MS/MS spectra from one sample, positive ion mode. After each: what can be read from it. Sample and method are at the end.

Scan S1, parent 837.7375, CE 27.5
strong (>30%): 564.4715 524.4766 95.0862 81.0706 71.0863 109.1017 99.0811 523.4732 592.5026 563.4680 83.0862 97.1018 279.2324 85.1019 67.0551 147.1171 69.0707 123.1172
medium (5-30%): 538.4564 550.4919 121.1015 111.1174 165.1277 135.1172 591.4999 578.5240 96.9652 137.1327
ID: Best ion formula, uncertain: C51H98NO7+. Likely class: Glycerolipids. What was isolated is the M+1 isotope of that ion. RT = 16.2 min

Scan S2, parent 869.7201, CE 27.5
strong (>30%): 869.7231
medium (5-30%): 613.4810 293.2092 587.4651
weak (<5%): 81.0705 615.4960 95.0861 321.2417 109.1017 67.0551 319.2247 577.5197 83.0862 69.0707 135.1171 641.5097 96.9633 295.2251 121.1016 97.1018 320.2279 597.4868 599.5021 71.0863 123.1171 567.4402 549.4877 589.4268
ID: The ion is C53H98NaO7+. Likely class: Glycerolipids. RT = 16.4 min.
Assigned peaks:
869.7231 C53H98NaO7+ precursor
599.5021 C37H68NaO4+
597.4868 C37H66NaO4+
577.5197 C35H70NaO4+
567.4402 C35H60NaO4+
549.4877 C33H66NaO4+
321.2417 C18H34NaO3+
295.2251 C16H32NaO3+
293.2092 C16H30NaO3+
109.1017 C8H13+
97.1018 C7H13+
95.0861 C7H11+
83.0862 C6H11+
81.0705 C6H9+
71.0863 C5H11+
69.0707 C5H9+
67.0551 C5H7+

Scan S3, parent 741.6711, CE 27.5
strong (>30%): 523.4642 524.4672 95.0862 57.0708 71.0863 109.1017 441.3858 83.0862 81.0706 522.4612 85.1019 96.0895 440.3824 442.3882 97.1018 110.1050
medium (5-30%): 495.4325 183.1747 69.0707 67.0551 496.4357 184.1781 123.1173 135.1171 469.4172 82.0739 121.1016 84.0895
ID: Best ion formula, uncertain: C44H89N2O6+. Another ion of the same compound would help confirm this. RT = 17.2 min

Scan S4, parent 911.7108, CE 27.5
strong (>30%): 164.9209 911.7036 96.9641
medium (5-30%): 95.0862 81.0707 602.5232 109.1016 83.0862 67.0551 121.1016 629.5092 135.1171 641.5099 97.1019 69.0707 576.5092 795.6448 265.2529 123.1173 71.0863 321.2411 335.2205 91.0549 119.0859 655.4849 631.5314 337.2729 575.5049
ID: Fragments with one fitting formula: 119.0859 C9H11+, 109.1016 C8H13+, 97.1019 C7H13+, 95.0862 C7H11+, 91.0549 C7H7+, 83.0862 C6H11+, 81.0707 C6H9+, 71.0863 C5H11+, 69.0707 C5H9+, 67.0551 C5H7+. No formula scored well. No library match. RT = 17.2 min

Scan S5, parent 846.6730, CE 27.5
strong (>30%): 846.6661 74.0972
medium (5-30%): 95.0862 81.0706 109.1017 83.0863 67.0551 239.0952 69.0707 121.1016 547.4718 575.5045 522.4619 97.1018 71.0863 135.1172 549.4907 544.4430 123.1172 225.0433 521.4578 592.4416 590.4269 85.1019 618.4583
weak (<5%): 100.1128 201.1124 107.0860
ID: Fragments with one fitting formula: 109.1017 C8H13+, 107.0860 C8H11+, 100.1128 C6H14N+, 97.1018 C7H13+, 95.0862 C7H11+, 85.1019 C6H13+, 83.0863 C6H11+, 81.0706 C6H9+, 74.0972 C4H12N+, 71.0863 C5H11+, 69.0707 C5H9+, 67.0551 C5H7+. No formula scored well. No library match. RT = 17.4 min

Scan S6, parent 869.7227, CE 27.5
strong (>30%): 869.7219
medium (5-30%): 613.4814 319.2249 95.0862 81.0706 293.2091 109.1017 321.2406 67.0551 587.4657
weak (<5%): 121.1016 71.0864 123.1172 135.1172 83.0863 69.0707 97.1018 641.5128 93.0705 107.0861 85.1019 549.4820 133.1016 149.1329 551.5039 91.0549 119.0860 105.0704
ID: Best ion formula, uncertain: C53H98NaO7+. RT = 17.4 min.
Assigned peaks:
869.7219 C53H98NaO7+ precursor
641.5128 C39H70NaO5+
613.4814 C37H66NaO5+
587.4657 C35H64NaO5+
551.5039 C33H68NaO4+
321.2406 C18H34NaO3+
319.2249 C18H32NaO3+
133.1016 C10H13+
119.0860 C9H11+
109.1017 C8H13+
107.0861 C8H11+
105.0704 C8H9+
97.1018 C7H13+
95.0862 C7H11+
93.0705 C7H9+
91.0549 C7H7+
85.1019 C6H13+
83.0863 C6H11+
81.0706 C6H9+
71.0864 C5H11+
69.0707 C5H9+
67.0551 C5H7+

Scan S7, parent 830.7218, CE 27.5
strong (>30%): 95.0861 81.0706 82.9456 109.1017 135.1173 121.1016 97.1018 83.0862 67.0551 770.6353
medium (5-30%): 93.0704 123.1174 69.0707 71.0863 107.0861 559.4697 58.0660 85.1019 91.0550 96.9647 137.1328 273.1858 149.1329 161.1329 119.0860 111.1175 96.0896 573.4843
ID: Fragments with one fitting formula: 161.1329 C12H17+, 137.1328 C10H17+, 119.0860 C9H11+, 111.1175 C8H15+, 109.1017 C8H13+, 107.0861 C8H11+, 97.1018 C7H13+, 95.0861 C7H11+, 93.0704 C7H9+, 91.0550 C7H7+, 85.1019 C6H13+, 83.0862 C6H11+, 81.0706 C6H9+, 71.0863 C5H11+, 69.0707 C5H9+. Often a marker: 91.0550 (benzyl or tropylium); isomers are possible. No formula scored well. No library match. RT = 17.5 min

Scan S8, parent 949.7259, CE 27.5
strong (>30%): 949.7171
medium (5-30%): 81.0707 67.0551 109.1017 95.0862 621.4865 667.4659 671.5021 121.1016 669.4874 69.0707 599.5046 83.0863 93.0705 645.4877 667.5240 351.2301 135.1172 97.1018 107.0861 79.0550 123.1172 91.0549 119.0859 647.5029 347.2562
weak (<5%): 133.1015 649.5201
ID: Fragments with one fitting formula: 133.1015 C10H13+, 119.0859 C9H11+, 109.1017 C8H13+, 107.0861 C8H11+, 97.1018 C7H13+, 95.0862 C7H11+, 93.0705 C7H9+, 91.0549 C7H7+, 83.0863 C6H11+, 81.0707 C6H9+, 79.0550 C6H7+, 69.0707 C5H9+. Often a marker: 91.0549 (benzyl or tropylium); isomers are possible. No formula scored well. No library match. RT = 18.1 min

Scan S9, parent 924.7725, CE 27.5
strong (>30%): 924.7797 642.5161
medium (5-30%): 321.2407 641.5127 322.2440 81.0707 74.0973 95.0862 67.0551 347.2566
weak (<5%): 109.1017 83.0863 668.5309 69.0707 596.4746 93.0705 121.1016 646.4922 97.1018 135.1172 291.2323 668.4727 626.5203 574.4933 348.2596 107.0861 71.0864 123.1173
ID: Best ion formula, uncertain: C57H104NaO7+. Likely class: Glycerolipids. What was isolated is the M+1 isotope of that ion. RT = 18.1 min

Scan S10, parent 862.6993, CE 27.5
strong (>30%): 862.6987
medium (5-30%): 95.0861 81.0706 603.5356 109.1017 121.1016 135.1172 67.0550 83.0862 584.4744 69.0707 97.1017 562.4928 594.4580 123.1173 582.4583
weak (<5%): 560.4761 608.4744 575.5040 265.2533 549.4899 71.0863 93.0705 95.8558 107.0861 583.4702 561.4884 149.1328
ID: Best ion formula, uncertain: C54H94NaO6+. RT = 18.1 min

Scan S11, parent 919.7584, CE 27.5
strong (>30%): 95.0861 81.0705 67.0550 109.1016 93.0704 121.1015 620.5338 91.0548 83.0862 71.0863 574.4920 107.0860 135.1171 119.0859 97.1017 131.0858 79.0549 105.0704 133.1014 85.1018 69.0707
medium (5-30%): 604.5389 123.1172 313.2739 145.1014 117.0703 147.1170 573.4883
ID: Best ion formula, uncertain: C59H100NO6+. RT = 18.3 min

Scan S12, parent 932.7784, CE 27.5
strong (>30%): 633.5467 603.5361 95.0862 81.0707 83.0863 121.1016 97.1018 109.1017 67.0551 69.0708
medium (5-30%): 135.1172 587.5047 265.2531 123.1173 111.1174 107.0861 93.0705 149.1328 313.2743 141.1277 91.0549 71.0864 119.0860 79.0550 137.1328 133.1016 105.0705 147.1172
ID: Fragments with one fitting formula: 147.1172 C11H15+, 141.1277 C9H17O+, 137.1328 C10H17+, 133.1016 C10H13+, 119.0860 C9H11+, 111.1174 C8H15+, 109.1017 C8H13+, 107.0861 C8H11+, 105.0705 C8H9+, 97.1018 C7H13+, 95.0862 C7H11+, 93.0705 C7H9+, 91.0549 C7H7+, 83.0863 C6H11+, 81.0707 C6H9+, 79.0550 C6H7+, 71.0864 C5H11+, 69.0708 C5H9+. Often a marker: 91.0549 (benzyl or tropylium); isomers are possible. No formula scored well. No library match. The spectrum may be mixed. RT = 18.3 min

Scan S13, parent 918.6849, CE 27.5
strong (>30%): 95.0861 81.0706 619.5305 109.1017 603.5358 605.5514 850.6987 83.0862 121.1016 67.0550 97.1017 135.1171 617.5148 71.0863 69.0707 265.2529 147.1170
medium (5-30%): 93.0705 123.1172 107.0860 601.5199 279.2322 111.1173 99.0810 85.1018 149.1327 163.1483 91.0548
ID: Fragments with one fitting formula: 147.1170 C11H15+, 111.1173 C8H15+, 109.1017 C8H13+, 107.0860 C8H11+, 99.0810 C6H11O+, 97.1017 C7H13+, 95.0861 C7H11+, 93.0705 C7H9+, 91.0548 C7H7+, 85.1018 C6H13+, 83.0862 C6H11+, 81.0706 C6H9+, 71.0863 C5H11+, 69.0707 C5H9+, 67.0550 C5H7+. Often a marker: 91.0548 (benzyl or tropylium); isomers are possible. No formula scored well. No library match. The spectrum may be mixed. RT = 18.4 min

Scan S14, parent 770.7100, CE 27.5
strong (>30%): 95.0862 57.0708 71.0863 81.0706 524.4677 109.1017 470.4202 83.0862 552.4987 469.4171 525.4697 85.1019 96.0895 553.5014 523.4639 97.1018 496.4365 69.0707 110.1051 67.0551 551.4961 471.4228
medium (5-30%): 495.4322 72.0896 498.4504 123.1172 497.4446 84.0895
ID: Fragments with one fitting formula: 109.1017 C8H13+, 97.1018 C7H13+, 95.0862 C7H11+, 85.1019 C6H13+, 83.0862 C6H11+, 81.0706 C6H9+, 71.0863 C5H11+, 69.0707 C5H9+, 67.0551 C5H7+. No formula scored well. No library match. RT = 18.4 min

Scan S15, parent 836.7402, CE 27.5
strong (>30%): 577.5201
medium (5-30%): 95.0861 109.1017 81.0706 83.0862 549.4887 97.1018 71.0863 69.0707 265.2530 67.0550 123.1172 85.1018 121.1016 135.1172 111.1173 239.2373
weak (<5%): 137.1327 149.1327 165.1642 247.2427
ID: Fragments with one fitting formula: 111.1173 C8H15+, 109.1017 C8H13+, 97.1018 C7H13+, 95.0861 C7H11+, 85.1018 C6H13+, 83.0862 C6H11+, 81.0706 C6H9+, 71.0863 C5H11+, 69.0707 C5H9+, 67.0550 C5H7+. No formula scored well. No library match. RT = 18.5 min

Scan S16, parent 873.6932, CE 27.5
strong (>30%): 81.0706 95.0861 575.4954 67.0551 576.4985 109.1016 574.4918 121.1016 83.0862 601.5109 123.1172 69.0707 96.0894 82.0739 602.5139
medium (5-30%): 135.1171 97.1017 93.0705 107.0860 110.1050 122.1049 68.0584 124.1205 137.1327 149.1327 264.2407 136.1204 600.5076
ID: Best ion formula, uncertain: C55H94NaO6+. The spectrum may be mixed. RT = 18.5 min.
Assigned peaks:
137.1327 C10H17+
109.1016 C8H13+
107.0860 C8H11+
97.1017 C7H13+
95.0861 C7H11+
93.0705 C7H9+
83.0862 C6H11+
81.0706 C6H9+
69.0707 C5H9+
67.0551 C5H7+

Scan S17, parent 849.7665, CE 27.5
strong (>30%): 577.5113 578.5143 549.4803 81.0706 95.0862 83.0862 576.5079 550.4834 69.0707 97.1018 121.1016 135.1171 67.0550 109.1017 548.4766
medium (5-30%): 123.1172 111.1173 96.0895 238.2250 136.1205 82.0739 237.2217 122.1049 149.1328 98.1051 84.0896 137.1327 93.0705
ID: The ion is C52H101N2O6+. Another ion of the same compound would help confirm this. RT = 19.2 min.
Assigned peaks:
237.2217 C16H29O+
137.1327 C10H17+
111.1173 C8H15+
109.1017 C8H13+
97.1018 C7H13+
95.0862 C7H11+
93.0705 C7H9+
83.0862 C6H11+
81.0706 C6H9+
69.0707 C5H9+
67.0550 C5H7+

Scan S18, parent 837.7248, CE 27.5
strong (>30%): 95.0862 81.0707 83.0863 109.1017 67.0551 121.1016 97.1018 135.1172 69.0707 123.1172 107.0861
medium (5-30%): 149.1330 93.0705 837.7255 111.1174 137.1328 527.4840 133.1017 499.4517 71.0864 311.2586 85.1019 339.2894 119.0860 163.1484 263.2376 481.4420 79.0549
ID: Fragments with one fitting formula: 137.1328 C10H17+, 133.1017 C10H13+, 119.0860 C9H11+, 111.1174 C8H15+, 109.1017 C8H13+, 107.0861 C8H11+, 97.1018 C7H13+, 95.0862 C7H11+, 93.0705 C7H9+, 85.1019 C6H13+, 83.0863 C6H11+, 81.0707 C6H9+, 79.0549 C6H7+, 71.0864 C5H11+, 69.0707 C5H9+. No formula scored well. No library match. RT = 19.5 min

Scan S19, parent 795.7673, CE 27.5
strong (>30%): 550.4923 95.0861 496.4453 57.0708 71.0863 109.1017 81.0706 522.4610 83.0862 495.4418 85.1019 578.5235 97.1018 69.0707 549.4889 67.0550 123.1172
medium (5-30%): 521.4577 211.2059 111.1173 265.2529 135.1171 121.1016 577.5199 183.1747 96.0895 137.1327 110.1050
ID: Fragments with one fitting formula: 137.1327 C10H17+, 111.1173 C8H15+, 109.1017 C8H13+, 97.1018 C7H13+, 95.0861 C7H11+, 85.1019 C6H13+, 83.0862 C6H11+, 81.0706 C6H9+, 71.0863 C5H11+, 69.0707 C5H9+, 67.0550 C5H7+. No formula scored well. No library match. The spectrum may be mixed. RT = 19.5 min

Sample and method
Organism or sample type: Homo sapiens
Mass spectrometer: Thermo Q Exactive Orbitrap
Study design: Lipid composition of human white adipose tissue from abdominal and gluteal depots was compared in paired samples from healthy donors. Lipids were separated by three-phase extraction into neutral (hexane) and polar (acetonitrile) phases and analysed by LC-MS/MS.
Extract: hexane phase (neutral lipids)
Clinical group: healthy
Material: adipose tissue
This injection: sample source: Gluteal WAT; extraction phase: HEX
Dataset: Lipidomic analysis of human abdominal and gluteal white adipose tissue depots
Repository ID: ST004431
